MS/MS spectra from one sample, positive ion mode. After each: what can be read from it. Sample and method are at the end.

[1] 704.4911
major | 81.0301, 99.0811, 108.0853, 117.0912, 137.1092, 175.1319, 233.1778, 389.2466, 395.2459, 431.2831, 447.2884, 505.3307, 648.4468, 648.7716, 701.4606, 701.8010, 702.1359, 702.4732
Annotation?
Fragments with one fitting formula: 117.0912 C6H13O2+. RT = 9.3 min

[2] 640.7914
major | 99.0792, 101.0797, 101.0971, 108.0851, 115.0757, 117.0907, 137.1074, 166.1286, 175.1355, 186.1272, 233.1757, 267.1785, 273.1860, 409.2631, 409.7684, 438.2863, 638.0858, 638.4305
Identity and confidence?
Fragments with one fitting formula: 137.1074 C8H13N2+, 117.0907 C6H13O2+, 115.0757 C6H11O2+. RT = 9.3 min

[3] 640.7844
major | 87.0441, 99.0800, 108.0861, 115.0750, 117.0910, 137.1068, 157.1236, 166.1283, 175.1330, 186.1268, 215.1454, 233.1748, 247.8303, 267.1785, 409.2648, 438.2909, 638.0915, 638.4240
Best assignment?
Fragments with one fitting formula: 137.1068 C8H13N2+, 117.0910 C6H13O2+, 115.0750 C6H11O2+, 87.0441 C4H7O2+. RT = 9.3 min

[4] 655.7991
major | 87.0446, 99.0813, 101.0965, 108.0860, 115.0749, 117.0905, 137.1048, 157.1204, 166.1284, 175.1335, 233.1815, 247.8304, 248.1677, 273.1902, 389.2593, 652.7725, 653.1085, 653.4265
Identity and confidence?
Fragments with one fitting formula: 101.0965 C6H13O+, 87.0446 C4H7O2+. RT = 9.2 min

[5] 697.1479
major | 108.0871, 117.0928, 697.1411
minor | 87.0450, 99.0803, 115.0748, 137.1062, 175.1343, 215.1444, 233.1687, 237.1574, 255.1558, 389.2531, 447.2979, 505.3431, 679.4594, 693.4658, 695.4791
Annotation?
Fragments with one fitting formula: 99.0803 C6H11O+. RT = 9.3 min

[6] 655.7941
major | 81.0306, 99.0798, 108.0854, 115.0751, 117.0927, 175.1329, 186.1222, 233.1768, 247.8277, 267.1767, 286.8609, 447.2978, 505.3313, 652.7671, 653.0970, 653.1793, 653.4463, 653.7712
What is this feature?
Fragments with one fitting formula: 115.0751 C6H11O2+. RT = 9.2 min

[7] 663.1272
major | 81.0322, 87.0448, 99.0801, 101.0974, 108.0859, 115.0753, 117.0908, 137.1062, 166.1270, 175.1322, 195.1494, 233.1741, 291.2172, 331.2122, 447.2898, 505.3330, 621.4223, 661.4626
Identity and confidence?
Fragments with one fitting formula: 117.0908 C6H13O2+, 115.0753 C6H11O2+, 99.0801 C6H11O+. RT = 9.2 min

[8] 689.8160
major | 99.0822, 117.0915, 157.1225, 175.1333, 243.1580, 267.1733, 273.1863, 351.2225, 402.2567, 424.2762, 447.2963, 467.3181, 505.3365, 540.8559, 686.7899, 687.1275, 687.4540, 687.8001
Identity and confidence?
Fragments with one fitting formula: 157.1225 C9H17O2+, 117.0915 C6H13O2+. RT = 9.4 min

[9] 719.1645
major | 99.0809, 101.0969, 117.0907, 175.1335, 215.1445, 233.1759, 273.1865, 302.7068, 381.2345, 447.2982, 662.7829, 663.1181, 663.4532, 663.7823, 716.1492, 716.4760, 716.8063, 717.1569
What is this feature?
Fragments with one fitting formula: 117.0907 C6H13O2+, 99.0809 C6H11O+. RT = 9.4 min

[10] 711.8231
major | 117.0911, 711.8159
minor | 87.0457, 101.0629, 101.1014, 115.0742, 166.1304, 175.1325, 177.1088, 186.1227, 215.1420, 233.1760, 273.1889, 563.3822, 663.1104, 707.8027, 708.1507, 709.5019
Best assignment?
Fragments with one fitting formula: 117.0911 C6H13O2+. RT = 9.2 min

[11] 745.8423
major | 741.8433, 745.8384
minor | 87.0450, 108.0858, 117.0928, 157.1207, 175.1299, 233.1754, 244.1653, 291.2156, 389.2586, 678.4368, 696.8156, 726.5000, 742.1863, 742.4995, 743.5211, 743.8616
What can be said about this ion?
Not annotated. RT = 9.4 min

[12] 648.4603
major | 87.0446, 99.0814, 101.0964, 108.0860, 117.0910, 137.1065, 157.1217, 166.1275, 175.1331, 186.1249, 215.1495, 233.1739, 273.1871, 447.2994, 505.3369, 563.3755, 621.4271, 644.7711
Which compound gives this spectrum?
Fragments with one fitting formula: 137.1065 C8H13N2+, 117.0910 C6H13O2+, 101.0964 C6H13O+, 87.0446 C4H7O2+. RT = 9.2 min

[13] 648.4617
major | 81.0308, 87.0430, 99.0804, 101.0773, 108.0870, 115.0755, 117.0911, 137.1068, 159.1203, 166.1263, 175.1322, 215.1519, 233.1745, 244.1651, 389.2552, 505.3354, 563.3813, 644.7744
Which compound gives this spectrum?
Fragments with one fitting formula: 137.1068 C8H13N2+, 117.0911 C6H13O2+, 115.0755 C6H11O2+, 99.0804 C6H11O+. RT = 9.2 min

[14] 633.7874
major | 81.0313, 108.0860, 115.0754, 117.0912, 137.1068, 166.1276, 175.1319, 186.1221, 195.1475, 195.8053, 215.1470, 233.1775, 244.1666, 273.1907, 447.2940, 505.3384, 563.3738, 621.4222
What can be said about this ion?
Fragments with one fitting formula: 137.1068 C8H13N2+, 117.0912 C6H13O2+, 115.0754 C6H11O2+. RT = 9.3 min

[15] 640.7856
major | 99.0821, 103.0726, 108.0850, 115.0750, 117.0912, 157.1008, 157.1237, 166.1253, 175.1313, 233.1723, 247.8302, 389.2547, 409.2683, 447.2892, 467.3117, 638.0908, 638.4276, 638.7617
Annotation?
Fragments with one fitting formula: 157.1008 C12H13+, 117.0912 C6H13O2+, 115.0750 C6H11O2+. RT = 9.3 min

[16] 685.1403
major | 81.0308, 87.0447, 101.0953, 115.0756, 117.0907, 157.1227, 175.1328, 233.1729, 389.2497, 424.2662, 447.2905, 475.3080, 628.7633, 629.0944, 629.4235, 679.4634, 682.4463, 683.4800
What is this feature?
Candidate ion formulas, none certain: C32H29O17+, score 0.45. Fragments with one fitting formula: 157.1227 C9H17O2+, 117.0907 C6H13O2+, 115.0756 C6H11O2+. RT = 9.2 min

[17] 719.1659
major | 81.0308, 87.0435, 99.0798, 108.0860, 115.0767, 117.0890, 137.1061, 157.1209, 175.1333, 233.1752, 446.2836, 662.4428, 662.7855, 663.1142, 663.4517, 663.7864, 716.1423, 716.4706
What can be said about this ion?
Fragments with one fitting formula: 87.0435 C4H7O2+. RT = 9.3 min

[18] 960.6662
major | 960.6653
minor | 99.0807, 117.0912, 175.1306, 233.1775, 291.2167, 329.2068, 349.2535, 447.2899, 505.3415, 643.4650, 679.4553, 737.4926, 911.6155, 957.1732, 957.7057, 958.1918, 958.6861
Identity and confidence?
Fragments with one fitting formula: 117.0912 C6H13O2+, 99.0807 C6H11O+. RT = 9.4 min

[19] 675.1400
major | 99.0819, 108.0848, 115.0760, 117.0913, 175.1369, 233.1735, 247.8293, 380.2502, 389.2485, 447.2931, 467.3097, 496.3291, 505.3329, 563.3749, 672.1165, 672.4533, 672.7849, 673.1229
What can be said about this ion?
Fragments with one fitting formula: 117.0913 C6H13O2+. RT = 9.4 min

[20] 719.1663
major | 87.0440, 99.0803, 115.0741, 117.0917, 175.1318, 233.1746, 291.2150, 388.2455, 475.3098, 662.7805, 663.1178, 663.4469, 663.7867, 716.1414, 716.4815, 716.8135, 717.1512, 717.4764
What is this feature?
Fragments with one fitting formula: 99.0803 C6H11O+, 87.0440 C4H7O2+. RT = 9.3 min

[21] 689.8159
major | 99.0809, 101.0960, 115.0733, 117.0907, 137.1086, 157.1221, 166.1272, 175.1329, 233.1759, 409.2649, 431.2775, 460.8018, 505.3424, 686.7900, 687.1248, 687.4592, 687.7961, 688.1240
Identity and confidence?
Fragments with one fitting formula: 157.1221 C9H17O2+, 117.0907 C6H13O2+, 101.0960 C6H13O+, 99.0809 C6H11O+. RT = 9.3 min

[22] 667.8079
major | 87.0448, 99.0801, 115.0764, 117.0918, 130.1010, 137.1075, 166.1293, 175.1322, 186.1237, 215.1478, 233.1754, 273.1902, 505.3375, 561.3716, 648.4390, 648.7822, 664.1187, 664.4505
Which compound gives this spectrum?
Fragments with one fitting formula: 137.1075 C8H13N2+. RT = 9.4 min

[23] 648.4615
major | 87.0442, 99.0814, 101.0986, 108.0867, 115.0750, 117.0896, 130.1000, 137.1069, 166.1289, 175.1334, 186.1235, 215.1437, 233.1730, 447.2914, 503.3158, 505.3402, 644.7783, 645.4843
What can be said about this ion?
Fragments with one fitting formula: 137.1069 C8H13N2+, 115.0750 C6H11O2+, 87.0442 C4H7O2+. RT = 9.2 min

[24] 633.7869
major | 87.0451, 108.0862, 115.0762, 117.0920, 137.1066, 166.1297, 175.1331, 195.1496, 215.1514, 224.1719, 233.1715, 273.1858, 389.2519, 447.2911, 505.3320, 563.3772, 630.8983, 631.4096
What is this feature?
Fragments with one fitting formula: 137.1066 C8H13N2+. RT = 9.3 min

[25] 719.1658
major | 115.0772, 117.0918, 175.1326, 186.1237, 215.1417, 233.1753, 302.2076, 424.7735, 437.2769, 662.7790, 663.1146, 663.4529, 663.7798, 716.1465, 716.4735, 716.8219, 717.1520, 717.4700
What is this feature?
No annotation. RT = 9.3 min
